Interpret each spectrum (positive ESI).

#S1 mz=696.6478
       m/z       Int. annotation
  104.9973          4
  106.9568          3
  181.0835          5
  203.0340          3
  209.1119          4
  216.9267          5
  237.1073          3
  247.1289          5
  311.2929        100 C20H39O2+
  311.3329          4
  312.3001         28
  337.1272          4
  352.1833          4
  368.3306         11 C26H42N+
  369.3344          6 C23H45O3+
  423.2356          3
  577.4806          3
  696.6530         11 C43H86NO5+ precursor
Call: Best ion formula, uncertain: C43H86NO5+. tR 651 s.

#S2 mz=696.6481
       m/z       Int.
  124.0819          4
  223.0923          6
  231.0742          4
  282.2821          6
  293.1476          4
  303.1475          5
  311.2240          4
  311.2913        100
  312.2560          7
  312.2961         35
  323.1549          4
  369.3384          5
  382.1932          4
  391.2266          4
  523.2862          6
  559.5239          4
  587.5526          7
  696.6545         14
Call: Best ion formula, uncertain: C43H86NO5+. Some main peaks are unassigned, so the spectrum may be mixed. tR 694 s.

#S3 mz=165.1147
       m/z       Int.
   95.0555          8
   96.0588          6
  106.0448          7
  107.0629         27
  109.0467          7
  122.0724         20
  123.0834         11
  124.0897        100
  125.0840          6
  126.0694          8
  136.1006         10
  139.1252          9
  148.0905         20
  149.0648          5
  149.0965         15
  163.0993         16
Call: Composition C8H13N4+; not identified further. A better scan would help confirm this. Some main peaks are unassigned, so the spectrum may be mixed. tR 735 s.

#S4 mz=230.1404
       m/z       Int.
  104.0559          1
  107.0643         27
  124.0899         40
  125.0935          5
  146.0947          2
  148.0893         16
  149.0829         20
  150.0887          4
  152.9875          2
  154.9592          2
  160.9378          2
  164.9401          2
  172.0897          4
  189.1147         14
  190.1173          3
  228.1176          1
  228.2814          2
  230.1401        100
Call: Composition C12H16N5+; not identified further. A better scan would help confirm this. tR 738 s.

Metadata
Species: Bacillus subtilis
Acquired on: maXis
Sample metadata: strain: EA-CB0015; genotype: morphotype ML
Study: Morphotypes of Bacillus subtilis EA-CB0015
